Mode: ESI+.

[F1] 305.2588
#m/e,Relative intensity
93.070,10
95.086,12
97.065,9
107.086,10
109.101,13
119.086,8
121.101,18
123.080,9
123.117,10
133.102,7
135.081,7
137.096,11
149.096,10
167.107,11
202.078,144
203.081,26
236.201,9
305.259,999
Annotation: By mass alone: 149.096 C10H13O+, 137.096 C9H13O+, 135.081 C9H11O+, 123.117 C9H15+, 123.080 C8H11O+, 121.101 C9H13+, 119.086 C9H11+, 109.101 C8H13+, 107.086 C8H11+, 97.065 C6H9O+, 95.086 C7H11+, 93.070 C7H9+. No formula scored well. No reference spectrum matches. RT 10.4 min.

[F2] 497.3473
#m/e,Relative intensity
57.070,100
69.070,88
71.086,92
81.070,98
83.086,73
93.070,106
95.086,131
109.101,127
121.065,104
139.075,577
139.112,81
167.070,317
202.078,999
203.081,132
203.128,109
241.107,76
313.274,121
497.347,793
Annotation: By mass alone: 167.070 C9H11O3+, 139.112 C9H15O+, 139.075 C8H11O2+, 121.065 C8H9O+, 109.101 C8H13+, 95.086 C7H11+, 93.070 C7H9+, 83.086 C6H11+, 81.070 C6H9+, 71.086 C5H11+, 69.070 C5H9+, 57.070 C4H9+. No formula scored well. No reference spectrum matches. RT 10.5 min.

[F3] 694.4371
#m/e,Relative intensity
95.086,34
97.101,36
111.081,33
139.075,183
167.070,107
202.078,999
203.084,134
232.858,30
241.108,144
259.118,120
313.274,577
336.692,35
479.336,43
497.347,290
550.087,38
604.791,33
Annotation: By mass alone: 167.070 C9H11O3+, 139.075 C8H11O2+. No formula scored well. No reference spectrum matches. RT 10.5 min.

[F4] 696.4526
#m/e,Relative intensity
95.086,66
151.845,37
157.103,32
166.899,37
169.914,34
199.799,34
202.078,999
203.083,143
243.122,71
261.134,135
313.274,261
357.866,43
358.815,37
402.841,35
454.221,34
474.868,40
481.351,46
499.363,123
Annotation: By mass alone: 95.086 C7H11+. Formula candidates: C38H68NO6P2+ 0.20. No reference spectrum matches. RT 10.5 min.

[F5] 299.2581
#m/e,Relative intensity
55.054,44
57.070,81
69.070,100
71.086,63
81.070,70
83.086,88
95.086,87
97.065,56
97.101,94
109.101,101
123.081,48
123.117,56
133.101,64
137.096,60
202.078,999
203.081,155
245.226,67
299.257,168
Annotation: Likely formula C18H34O3 ([M+H]+, ion C18H35O3+). Much of the strong signal is not assigned to this ion. RT 10.5 min.

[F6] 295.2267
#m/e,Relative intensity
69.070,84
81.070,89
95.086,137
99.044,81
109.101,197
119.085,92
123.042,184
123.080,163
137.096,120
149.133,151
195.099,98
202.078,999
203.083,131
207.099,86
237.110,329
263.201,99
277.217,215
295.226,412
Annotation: Likely formula C18H30O3 ([M+H]+, ion C18H31O3+). RT 10.6 min.

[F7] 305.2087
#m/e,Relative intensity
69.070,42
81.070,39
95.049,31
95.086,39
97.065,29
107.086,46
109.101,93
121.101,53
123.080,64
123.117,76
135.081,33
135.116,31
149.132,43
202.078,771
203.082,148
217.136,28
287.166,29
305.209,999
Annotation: Ion formula C17H30NaO3+; adduct and structure open. This ion alone may not settle the call. RT 10.6 min.

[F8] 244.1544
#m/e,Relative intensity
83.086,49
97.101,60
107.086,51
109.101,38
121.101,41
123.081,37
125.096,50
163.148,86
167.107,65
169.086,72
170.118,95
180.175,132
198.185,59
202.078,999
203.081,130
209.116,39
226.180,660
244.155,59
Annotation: Ion formula C12H22NO4+; adduct and structure open. This ion alone may not settle the call. Much of the strong signal is not assigned to this ion. RT 10.6 min.

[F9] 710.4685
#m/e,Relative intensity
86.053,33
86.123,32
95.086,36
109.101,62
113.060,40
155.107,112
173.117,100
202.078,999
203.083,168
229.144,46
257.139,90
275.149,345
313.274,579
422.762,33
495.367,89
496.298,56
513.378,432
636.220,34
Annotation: By mass alone: 173.117 C9H17O3+, 155.107 C9H15O2+, 109.101 C8H13+. No formula scored well. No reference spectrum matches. RT 10.6 min.

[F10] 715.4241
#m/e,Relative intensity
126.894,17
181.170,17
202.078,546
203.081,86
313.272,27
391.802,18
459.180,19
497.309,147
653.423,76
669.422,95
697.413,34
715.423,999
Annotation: No formula scored well. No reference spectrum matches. RT 10.6 min.

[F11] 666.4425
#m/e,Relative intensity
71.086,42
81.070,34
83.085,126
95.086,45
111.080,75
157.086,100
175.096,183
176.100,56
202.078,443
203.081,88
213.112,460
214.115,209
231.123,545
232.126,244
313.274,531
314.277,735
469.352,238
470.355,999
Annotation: By mass alone: 157.086 C8H13O3+, 111.080 C7H11O+, 83.085 C6H11+. No formula scored well. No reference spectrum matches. RT 10.7 min.

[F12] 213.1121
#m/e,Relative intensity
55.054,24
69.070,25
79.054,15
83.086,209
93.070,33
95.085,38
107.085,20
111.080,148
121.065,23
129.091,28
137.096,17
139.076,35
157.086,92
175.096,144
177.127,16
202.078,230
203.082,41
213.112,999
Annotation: Ion formula C11H17O4+; adduct and structure open. Confidence 0.99. RT 10.7 min.
Possible structures (probability): 0.26 8-oxo-8-prop-2-ynoxyoctanoic acid, C#CCOC(=O)CCCCCCC(=O)O as [M+H]+ | 0.12 8-(oxiran-2-ylmethoxy)-8-oxooctanoic acid, O=C(O)CCCCCCC(=O)OCC1CO1 as [M+H-H2O]+ | 0.62 none of these
Fragment ions: 213.112 = precursor | 175.096 = C8H15O4+ loss of C3H2 | 157.086 = C8H13O3+ loss of C3H4O | 139.076 = C8H11O2+ loss of C3H6O2 | 137.096 = C9H13O+ loss of C2H4O3 | 129.091 = C7H13O2+ loss of C4H4O2 | 121.065 = C8H9O+ loss of C3H8O3 | 111.080 = C7H11O+ | 107.085 = C8H11+ | 95.085 = C7H11+ | 93.070 = C7H9+ | 83.086 = C6H11+ | 79.054 = C6H7+ | 69.070 = C5H9+ | 55.054 = C4H7+

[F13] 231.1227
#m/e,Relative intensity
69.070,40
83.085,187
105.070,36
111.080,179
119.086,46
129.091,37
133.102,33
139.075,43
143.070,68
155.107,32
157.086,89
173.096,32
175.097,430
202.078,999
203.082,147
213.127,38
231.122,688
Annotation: Ion formula C11H19O5+; adduct and structure open. This scan alone may not settle the call. RT 10.7 min.

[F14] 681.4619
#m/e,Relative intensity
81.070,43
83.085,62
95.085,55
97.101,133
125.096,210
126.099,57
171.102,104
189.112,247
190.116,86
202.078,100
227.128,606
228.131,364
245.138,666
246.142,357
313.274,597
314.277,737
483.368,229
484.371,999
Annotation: By mass alone: 171.102 C9H15O3+, 125.096 C8H13O+, 97.101 C7H13+, 95.085 C7H11+, 83.085 C6H11+. No formula scored well. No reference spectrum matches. RT 10.8 min.

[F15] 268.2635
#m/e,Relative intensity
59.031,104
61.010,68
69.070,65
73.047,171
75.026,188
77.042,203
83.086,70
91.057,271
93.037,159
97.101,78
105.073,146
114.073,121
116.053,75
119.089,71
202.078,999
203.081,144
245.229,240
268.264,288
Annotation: By mass alone: 97.101 C7H13+, 83.086 C6H11+, 69.070 C5H9+. No formula scored well. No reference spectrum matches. RT 11.0 min.

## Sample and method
Listed for the study as a whole: Synechococcus, environmental samples
Acquired on: Orbitrap Exploris 480
Material: algal extract only
Method: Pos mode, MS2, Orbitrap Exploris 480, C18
Project: DOM Interlab Ring Trial LCMS - Lab 26
Keywords: LCMS, DOM, Algal, Interlab
